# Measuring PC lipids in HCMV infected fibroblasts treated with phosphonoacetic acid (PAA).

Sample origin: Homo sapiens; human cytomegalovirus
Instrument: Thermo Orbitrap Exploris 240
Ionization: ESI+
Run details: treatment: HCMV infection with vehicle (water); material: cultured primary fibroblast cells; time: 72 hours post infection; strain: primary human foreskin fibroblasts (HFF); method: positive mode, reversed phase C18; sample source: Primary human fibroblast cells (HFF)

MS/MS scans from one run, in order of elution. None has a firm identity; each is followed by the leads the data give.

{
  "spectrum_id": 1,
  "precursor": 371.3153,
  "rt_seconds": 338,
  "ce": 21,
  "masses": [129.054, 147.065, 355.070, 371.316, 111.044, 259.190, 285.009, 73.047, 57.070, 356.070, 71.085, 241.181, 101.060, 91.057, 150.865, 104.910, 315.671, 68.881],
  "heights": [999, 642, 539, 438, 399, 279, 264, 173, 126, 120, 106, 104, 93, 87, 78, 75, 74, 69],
  "label": ["C6H9O3+", "C6H11O4+", "", "C22H43O4+ precursor", "C6H7O2+", "C14H27O4+ (piece *OC(=O)CCCCC(=O)OCC(CC)CCCC)", "", "", "C4H9+ (piece *CCCC)", "", "C5H11+", "C14H25O3+ (piece *C(=O)CCCCC(=O)OCC(CC)CCCC)", "C5H9O2+", "", "", "", "", ""]
}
Likely Di(2-ethylhexyl) adipate, CCCCC(CC)COC(=O)CCCCC(=O)OCC(CC)CCCC (C22H42O4, [M+H]+). Class: Fatty Acyls.
Possible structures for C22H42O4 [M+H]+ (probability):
  0.70 Di(2-ethylhexyl) adipate, CCCCC(CC)COC(=O)CCCCC(=O)OCC(CC)CCCC
  0.07 Dioctyl adipate, CCCCCCCCOC(=O)CCCCC(=O)OCCCCCCCC
  0.23 something else

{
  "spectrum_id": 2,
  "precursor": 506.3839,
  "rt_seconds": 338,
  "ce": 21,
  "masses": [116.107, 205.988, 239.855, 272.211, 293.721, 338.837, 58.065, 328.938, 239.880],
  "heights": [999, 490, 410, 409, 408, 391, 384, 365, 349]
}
Tentative composition C30H52NO5+.

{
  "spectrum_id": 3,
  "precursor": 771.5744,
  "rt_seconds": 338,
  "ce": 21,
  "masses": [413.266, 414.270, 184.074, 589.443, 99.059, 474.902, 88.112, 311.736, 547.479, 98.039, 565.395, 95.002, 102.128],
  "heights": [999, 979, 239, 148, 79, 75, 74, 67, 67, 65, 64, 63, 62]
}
Formula: undetermined. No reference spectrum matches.

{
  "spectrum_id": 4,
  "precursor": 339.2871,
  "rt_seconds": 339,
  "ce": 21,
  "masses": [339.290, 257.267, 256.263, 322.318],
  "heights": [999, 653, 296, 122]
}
Ion formula C19H40NaO3+; adduct and structure open. Another ion of the same compound would help confirm this.

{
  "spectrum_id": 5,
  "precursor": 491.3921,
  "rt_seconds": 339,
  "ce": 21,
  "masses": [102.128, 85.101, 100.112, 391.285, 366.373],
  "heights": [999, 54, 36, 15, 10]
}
Tentative composition C30H52NO4+. The selected precursor is its M+1 isotope peak.

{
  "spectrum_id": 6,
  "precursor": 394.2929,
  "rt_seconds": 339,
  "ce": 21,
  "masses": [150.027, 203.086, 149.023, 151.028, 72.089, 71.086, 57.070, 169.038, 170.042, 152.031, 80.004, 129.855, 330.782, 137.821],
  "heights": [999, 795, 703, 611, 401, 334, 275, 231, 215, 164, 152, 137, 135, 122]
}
Formula: undetermined. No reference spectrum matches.

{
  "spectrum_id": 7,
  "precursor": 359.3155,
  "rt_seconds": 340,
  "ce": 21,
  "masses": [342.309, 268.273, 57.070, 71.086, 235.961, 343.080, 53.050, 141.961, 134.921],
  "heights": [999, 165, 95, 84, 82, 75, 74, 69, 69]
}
Tentative composition C21H43O4+. Much of the strong signal is not assigned to this ion.

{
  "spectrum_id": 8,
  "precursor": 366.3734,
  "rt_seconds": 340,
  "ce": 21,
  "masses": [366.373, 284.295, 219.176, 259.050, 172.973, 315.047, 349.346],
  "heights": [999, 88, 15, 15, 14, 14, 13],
  "label": ["C24H48NO+ precursor", "C18H38NO+ loss of C6H10", "", "", "", "", "C24H45O+ loss of NH3"]
}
Tentative composition C24H48NO+.

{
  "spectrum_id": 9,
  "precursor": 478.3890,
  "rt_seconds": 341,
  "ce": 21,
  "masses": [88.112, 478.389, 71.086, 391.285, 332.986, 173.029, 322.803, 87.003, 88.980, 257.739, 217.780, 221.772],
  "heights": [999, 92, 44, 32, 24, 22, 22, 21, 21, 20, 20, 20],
  "label": ["C5H14N+", "C29H52NO4+ precursor", "C5H11+", "", "", "", "", "", "", "", "", ""]
}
Tentative composition C29H52NO4+.

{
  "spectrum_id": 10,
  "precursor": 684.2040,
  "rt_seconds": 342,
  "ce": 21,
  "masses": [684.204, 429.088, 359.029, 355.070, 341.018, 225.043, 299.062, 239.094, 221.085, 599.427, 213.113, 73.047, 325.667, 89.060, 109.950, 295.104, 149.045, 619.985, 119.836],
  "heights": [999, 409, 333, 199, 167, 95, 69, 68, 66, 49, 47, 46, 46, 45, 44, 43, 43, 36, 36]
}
Likely siloxane background ion.

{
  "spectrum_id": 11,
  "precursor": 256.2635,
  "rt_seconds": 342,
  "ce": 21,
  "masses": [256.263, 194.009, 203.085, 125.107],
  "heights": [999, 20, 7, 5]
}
Tentative composition C16H34NO+. May be an in-source fragment.

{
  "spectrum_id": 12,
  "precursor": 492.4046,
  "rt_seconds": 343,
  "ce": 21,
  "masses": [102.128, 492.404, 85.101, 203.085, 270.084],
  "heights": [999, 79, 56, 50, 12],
  "label": ["C6H16N+", "C30H54NO4+ precursor", "C6H13+", "", ""]
}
Tentative composition C30H54NO4+.

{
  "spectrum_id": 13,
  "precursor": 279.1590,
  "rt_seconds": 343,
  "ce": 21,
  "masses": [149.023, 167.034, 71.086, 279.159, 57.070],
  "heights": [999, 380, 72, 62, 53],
  "label": ["C8H5O3+", "C8H7O4+", "C5H11+", "C16H23O4+ precursor", "C4H9+"]
}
[M+H]+ of C16H22O4; best candidate, uncertain: MEHP, CCCCC(CC)COC(=O)c1ccccc1C(=O)O. Class: Benzene and substituted derivatives.
Possible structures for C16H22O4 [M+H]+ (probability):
  0.67 MEHP, CCCCC(CC)COC(=O)c1ccccc1C(=O)O
  0.04 Octyl hydrogen phthalate, CCCCCCCCOC(=O)c1ccccc1C(=O)O
  0.29 something else

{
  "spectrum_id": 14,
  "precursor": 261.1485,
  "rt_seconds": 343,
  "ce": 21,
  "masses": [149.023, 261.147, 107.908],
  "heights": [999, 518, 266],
  "label": ["C8H5O3+", "C16H21O3+ precursor", ""]
}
Tentative composition C16H21O3+. A better scan would help confirm this.
Possible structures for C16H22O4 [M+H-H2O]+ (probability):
  0.22 Dibutyl phthalate, CCCCOC(=O)c1ccccc1C(=O)OCCCC
  0.78 something else

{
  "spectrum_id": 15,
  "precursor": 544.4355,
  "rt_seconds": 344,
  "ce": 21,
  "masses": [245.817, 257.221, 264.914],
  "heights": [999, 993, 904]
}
Tentative composition C34H58NO4+.
